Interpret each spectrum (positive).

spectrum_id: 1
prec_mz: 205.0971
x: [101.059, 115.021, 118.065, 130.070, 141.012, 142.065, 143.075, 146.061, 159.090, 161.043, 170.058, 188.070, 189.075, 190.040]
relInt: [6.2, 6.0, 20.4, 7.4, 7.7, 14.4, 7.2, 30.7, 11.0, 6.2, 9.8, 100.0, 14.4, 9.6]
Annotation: Likely Tryptophan, NC(Cc1c[nH]c2ccccc12)C(=O)O (C11H12N2O2, [M+H]+). Retention time: 0.7 min.
Structure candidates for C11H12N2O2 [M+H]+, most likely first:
88% Tryptophan, NC(Cc1c[nH]c2ccccc12)C(=O)O
12% not listed
Annotated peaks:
101.059 C5H9O2+ (C6H4N2 lost)
118.065 C8H8N+ (piece *c1c[nH]c2ccccc12)
159.090 C10H11N2+ tryptophan immonium
188.070 C11H10NO2+ (NH3 lost)

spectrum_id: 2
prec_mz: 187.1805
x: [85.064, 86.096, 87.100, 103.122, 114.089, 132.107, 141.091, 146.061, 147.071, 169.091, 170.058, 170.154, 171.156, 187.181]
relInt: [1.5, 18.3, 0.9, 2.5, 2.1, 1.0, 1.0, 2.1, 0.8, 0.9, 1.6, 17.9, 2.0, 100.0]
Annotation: C10H23N2O+; most likely C10H22N2O as [M+H]+. No structure assigned. This scan alone may not settle the call. Retention time: 0.9 min.
Structure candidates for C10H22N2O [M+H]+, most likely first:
7% C5:0 Cadaverine, CCCCC(=O)NCCCCCN (in silico)
3% N-(5-aminopentyl)-3-methylbutanamide, CC(C)CC(=O)NCCCCCN (in silico)
90% not listed
Annotated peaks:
85.064 C5H9O+ (C5H14N2 lost)
86.096 C5H12N+ (C5H11NO lost)
103.122 C5H15N2+ (C5H8O lost)
170.154 C10H20NO+ (NH3 lost)
187.181 precursor

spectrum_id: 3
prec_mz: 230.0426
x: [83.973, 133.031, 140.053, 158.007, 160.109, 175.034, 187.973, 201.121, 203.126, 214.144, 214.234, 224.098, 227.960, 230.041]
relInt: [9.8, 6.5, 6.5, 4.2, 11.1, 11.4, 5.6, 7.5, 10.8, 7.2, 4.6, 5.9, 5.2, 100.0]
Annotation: Composition C10H9NNaO4+; not identified further. This ion alone may not settle the call. Retention time: 1.3 min.

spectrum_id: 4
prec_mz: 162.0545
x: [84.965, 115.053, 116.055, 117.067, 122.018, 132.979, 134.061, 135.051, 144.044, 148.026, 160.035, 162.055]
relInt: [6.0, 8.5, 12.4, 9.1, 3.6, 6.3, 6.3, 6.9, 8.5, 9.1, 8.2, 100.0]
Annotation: Best ion formula, uncertain: C9H8NO2+. Possibly formed in the source. Retention time: 1.5 min.

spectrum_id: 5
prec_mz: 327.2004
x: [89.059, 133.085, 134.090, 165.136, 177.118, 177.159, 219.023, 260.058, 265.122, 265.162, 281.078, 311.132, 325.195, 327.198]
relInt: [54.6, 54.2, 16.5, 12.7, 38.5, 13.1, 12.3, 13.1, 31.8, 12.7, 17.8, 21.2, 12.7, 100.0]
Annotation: [M+H]+ of C14H30O8; best candidate, uncertain: heptaethylene glycol, OCCOCCOCCOCCOCCOCCOCCO. Retention time: 1.9 min.

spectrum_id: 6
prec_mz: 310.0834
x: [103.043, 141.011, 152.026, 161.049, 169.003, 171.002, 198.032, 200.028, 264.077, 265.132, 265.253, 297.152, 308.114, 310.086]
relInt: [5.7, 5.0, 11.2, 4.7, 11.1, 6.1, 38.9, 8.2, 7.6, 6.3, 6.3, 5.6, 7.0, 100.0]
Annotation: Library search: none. Formula: undetermined. Losses from the precursor: CH2O2 to 264.077. Retention time: 2.0 min.

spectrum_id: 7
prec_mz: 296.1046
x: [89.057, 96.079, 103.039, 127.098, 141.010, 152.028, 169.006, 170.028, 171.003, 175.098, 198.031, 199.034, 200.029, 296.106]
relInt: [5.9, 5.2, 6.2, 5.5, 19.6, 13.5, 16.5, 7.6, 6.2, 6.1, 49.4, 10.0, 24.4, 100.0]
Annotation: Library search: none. Formula: undetermined. Small ions: 103.039 C4H7O3+. Retention time: 2.1 min.

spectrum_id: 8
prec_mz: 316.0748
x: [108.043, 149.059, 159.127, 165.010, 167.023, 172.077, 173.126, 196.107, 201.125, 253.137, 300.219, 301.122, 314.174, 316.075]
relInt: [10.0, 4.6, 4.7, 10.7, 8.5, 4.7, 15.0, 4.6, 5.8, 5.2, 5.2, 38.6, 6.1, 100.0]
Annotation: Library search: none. Formula: undetermined. Retention time: 2.2 min.

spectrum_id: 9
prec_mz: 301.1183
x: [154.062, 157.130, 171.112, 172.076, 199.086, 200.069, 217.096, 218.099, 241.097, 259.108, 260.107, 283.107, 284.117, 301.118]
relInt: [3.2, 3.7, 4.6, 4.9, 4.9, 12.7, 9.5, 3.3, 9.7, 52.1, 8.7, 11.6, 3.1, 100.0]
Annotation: Composition C16H17N2O4+; not identified further. This scan alone may not settle the call. Retention time: 2.3 min.

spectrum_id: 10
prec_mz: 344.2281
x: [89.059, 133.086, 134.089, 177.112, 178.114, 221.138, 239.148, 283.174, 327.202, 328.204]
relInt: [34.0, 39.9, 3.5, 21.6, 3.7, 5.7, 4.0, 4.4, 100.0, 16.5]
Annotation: Composition C14H34NO8+; not identified further. This scan alone may not settle the call. Retention time: 2.3 min.

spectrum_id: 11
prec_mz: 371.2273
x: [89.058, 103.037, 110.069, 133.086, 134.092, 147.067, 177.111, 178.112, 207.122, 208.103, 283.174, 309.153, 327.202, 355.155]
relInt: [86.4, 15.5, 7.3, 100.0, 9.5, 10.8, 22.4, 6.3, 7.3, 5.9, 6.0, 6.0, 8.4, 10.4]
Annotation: Best ion formula, uncertain: C16H35O9+. Retention time: 2.3 min.
Annotated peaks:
89.058 C4H9O2+
133.086 C6H13O3+
177.111 C8H17O4+ (C8H18O5 lost)
207.122 C9H19O5+ (C7H16O4 lost)
283.174 C12H27O7+ (C4H8O2 lost)
309.153 C13H25O8+ (C3H10O lost)

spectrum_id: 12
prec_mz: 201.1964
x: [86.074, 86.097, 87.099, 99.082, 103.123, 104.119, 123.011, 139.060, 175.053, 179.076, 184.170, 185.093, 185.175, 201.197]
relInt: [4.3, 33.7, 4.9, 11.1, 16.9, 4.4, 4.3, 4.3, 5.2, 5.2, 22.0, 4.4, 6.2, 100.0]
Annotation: C11H25N2O+; most likely C11H24N2O as [M+H]+. No structure assigned. Retention time: 2.3 min.

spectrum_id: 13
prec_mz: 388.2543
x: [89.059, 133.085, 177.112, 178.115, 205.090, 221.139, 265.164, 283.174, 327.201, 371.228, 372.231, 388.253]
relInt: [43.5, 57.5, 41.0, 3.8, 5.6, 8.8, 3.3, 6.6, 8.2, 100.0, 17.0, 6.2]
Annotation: Best ion formula, uncertain: C16H38NO9+. This scan alone may not settle the call. Retention time: 2.4 min.
Annotated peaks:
89.059 C4H9O2+
133.085 C6H13O3+
177.112 C8H17O4+
283.174 C12H27O7+ (C4H11NO2 lost)
327.201 C14H31O8+ (C2H7NO lost)
388.253 precursor

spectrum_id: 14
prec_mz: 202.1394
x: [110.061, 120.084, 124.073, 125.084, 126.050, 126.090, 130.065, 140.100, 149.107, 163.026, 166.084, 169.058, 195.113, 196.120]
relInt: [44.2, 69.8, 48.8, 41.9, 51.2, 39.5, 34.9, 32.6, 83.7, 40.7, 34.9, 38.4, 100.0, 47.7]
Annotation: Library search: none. Formula: undetermined. Retention time: 2.4 min.

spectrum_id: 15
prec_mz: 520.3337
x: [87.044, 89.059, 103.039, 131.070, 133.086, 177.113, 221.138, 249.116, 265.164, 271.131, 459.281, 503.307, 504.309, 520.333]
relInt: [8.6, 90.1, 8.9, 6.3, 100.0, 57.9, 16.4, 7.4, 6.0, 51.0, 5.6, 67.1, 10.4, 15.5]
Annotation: Likely undecaethylene glycol, OCCOCCOCCOCCOCCOCCOCCOCCOCCOCCOCCO (C22H46O12, [M+NH4]+). Retention time: 2.5 min.
Structure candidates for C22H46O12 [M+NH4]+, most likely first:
83% undecaethylene glycol, OCCOCCOCCOCCOCCOCCOCCOCCOCCOCCOCCO
17% not listed
Annotated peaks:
87.044 C4H7O2+
89.059 C4H9O2+ (piece *CCOCCO)
103.039 C4H7O3+
131.070 C6H11O3+
133.086 C6H13O3+ (piece *CCOCCOCCO)
221.138 C10H21O5+ (piece *CCOCCOCCOCCOCCO)
265.164 C12H25O6+ (piece *CCOCCOCCOCCOCCOCCO)
271.131 C17H19O3+
520.333 precursor

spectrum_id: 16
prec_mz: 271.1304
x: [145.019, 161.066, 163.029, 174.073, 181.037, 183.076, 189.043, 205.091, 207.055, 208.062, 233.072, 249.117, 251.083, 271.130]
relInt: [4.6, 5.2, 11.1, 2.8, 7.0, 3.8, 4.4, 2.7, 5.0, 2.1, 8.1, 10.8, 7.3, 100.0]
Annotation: Likely calcium adduct ion: CaC9H24N2O3Na+. Retention time: 2.5 min.

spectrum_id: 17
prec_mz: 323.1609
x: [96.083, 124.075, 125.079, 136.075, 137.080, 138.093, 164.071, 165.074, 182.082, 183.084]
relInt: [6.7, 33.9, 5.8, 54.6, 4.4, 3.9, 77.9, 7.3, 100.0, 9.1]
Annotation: Best ion formula, uncertain: C16H23N2O5+. This scan alone may not settle the call. Retention time: 2.5 min.

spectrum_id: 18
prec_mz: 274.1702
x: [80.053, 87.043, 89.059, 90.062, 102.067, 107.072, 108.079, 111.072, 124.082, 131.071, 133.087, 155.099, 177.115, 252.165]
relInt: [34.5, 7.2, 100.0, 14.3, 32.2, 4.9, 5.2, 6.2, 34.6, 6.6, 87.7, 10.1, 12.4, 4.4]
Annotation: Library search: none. Formula: undetermined. Retention time: 2.6 min.

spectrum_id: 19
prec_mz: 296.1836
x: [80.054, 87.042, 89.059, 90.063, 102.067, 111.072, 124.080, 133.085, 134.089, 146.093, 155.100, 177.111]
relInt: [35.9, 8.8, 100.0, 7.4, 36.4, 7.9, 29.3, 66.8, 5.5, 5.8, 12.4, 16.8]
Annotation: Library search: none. Formula: undetermined. Small ions: 133.085 C6H13O3+, 89.059 C4H9O2+. Often a marker: 133.085 (polyethylene glycol unit), 89.059 (polyethylene glycol unit); isomers are possible. Retention time: 2.6 min.

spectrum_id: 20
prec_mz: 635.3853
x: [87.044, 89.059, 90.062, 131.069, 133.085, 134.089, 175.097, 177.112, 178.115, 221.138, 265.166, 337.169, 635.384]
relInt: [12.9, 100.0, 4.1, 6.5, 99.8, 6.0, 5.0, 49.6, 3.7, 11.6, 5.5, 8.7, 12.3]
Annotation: Likely HO-PEG14-OH, OCCOCCOCCOCCOCCOCCOCCOCCOCCOCCOCCOCCOCCOCCO (C28H58O15, [M+H]+). Retention time: 2.6 min.
Structure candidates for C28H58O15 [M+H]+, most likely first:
81% HO-PEG14-OH, OCCOCCOCCOCCOCCOCCOCCOCCOCCOCCOCCOCCOCCOCCO
19% not listed
Annotated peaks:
87.044 C4H7O2+
89.059 C4H9O2+ (piece *CCOCCO)
131.069 C6H11O3+
133.085 C6H13O3+ (piece *CCOCCOCCO)
221.138 C10H21O5+ (piece *CCOCCOCCOCCOCCO)
635.384 precursor

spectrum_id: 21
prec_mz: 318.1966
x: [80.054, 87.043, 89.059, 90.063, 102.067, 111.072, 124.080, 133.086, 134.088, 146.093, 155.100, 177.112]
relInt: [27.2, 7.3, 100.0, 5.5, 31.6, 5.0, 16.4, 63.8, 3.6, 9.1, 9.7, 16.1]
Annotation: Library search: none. Formula: undetermined. Small ions: 89.059 C4H9O2+. Often a marker: 89.059 (polyethylene glycol unit); isomers are possible. Retention time: 2.6 min.

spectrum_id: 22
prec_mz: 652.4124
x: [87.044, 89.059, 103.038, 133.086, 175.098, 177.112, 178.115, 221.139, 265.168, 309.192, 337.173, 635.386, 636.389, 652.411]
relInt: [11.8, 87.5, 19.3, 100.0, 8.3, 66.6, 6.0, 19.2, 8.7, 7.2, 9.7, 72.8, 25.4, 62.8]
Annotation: Likely HO-PEG14-OH, OCCOCCOCCOCCOCCOCCOCCOCCOCCOCCOCCOCCOCCOCCO (C28H58O15, [M+NH4]+). Likely class: Organooxygen compounds. Retention time: 2.6 min.
Structure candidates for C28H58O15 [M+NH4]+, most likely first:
85% HO-PEG14-OH, OCCOCCOCCOCCOCCOCCOCCOCCOCCOCCOCCOCCOCCOCCO
15% not listed
Annotated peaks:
87.044 C4H7O2+
89.059 C4H9O2+ (piece *CCOCCO)
103.038 C4H7O3+
133.086 C6H13O3+ (piece *CCOCCOCCO)
221.139 C13H19NO2+•
652.411 precursor

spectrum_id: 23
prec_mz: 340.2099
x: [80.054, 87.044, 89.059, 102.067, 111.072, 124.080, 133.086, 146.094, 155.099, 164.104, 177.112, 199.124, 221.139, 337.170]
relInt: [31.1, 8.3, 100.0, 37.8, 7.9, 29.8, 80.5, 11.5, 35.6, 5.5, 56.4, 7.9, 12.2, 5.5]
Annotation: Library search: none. Formula: undetermined. Small ions: 133.086 C6H13O3+, 89.059 C4H9O2+, 87.044 C4H7O2+. Often a marker: 133.086 (polyethylene glycol unit), 89.059 (polyethylene glycol unit); isomers are possible. Retention time: 2.6 min.

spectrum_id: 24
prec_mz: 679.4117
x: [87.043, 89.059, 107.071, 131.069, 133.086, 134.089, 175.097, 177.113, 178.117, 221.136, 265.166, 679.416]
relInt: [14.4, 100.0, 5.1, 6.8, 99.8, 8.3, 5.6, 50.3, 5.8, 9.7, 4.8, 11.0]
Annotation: [M+H]+ of C30H62O16; best candidate, uncertain: HO-PEG15-OH, OCCOCCOCCOCCOCCOCCOCCOCCOCCOCCOCCOCCOCCOCCOCCO. Likely class: Organooxygen compounds. Retention time: 2.7 min.
Structure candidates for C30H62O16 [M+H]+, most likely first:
69% HO-PEG15-OH, OCCOCCOCCOCCOCCOCCOCCOCCOCCOCCOCCOCCOCCOCCOCCO
31% not listed
Annotated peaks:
87.043 C4H7O2+
89.059 C4H9O2+
107.071 C4H11O3+
131.069 C6H11O3+
133.086 C6H13O3+
221.136 C10H21O5+
679.416 precursor

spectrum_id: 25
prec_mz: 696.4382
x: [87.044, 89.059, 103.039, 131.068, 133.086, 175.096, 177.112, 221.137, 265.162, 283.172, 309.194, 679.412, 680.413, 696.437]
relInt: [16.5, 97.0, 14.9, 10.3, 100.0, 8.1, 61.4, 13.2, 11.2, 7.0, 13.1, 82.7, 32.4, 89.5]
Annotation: Likely HO-PEG15-OH, OCCOCCOCCOCCOCCOCCOCCOCCOCCOCCOCCOCCOCCOCCOCCO (C30H62O16, [M+NH4]+). Retention time: 2.7 min.
Structure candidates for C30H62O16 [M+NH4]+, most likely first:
75% HO-PEG15-OH, OCCOCCOCCOCCOCCOCCOCCOCCOCCOCCOCCOCCOCCOCCOCCO
25% not listed
Annotated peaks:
87.044 C4H7O2+
89.059 C4H9O2+ (piece *CCOCCO)
103.039 C4H7O3+
133.086 C6H13O3+ (piece *CCOCCOCCO)
175.096 C8H15O4+
177.112 C8H17O4+ (piece *CCOCCOCCOCCO)
221.137 C10H21O5+ (piece *CCOCCOCCOCCOCCO)
265.162 C12H25O6+ (piece *CCOCCOCCOCCOCCOCCO)
696.437 precursor

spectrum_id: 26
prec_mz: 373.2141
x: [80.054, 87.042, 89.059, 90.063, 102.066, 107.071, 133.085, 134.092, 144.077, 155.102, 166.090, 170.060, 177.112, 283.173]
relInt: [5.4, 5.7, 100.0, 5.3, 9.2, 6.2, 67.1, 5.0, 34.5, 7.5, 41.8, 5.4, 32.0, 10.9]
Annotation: Likely magnesium adduct ion: MgC11H33N4O8+. Retention time: 2.7 min.

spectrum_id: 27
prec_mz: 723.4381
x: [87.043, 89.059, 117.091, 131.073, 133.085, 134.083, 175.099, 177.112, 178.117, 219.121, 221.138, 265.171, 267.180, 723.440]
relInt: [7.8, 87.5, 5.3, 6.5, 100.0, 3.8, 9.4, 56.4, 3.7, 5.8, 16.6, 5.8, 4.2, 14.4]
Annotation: [M+H]+ of C32H66O17; best candidate, uncertain: HO-PEG16-OH, OCCOCCOCCOCCOCCOCCOCCOCCOCCOCCOCCOCCOCCOCCOCCOCCO. Retention time: 2.7 min.
Structure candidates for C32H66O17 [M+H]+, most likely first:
68% HO-PEG16-OH, OCCOCCOCCOCCOCCOCCOCCOCCOCCOCCOCCOCCOCCOCCOCCOCCO
32% not listed
Annotated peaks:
87.043 C4H7O2+
89.059 C4H9O2+
133.085 C6H13O3+
177.112 C8H17O4+
219.121 C10H19O5+
221.138 C10H21O5+
267.180 C12H27O6+
723.440 precursor

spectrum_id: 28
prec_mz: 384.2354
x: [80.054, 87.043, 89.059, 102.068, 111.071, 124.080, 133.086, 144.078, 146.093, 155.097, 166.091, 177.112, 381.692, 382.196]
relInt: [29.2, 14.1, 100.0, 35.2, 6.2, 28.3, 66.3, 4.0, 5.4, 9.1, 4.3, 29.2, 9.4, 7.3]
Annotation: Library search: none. Formula: undetermined. Small ions: 133.086 C6H13O3+, 89.059 C4H9O2+. Often a marker: 133.086 (polyethylene glycol unit), 89.059 (polyethylene glycol unit); isomers are possible. Retention time: 2.7 min.

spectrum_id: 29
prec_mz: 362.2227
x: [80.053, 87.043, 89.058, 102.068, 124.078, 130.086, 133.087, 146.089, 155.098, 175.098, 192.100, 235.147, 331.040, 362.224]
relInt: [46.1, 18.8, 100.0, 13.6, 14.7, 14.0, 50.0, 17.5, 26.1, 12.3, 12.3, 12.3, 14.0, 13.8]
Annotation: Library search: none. Formula: undetermined. Small ions: 130.086 C6H12NO2+, 87.043 C4H7O2+. Retention time: 2.7 min.

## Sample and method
Species: Homo sapiens
Acquired on: maXis
Study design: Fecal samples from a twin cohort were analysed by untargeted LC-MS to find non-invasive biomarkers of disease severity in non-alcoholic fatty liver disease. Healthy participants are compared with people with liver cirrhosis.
Sample metadata: method: reverse phase C18, ESI positive, maXis II; clinical group: liver cirrhosis; material: feces; extract: methanol-water (1:1)
Project: twin study
Tags: fecal, NAFLD, twins
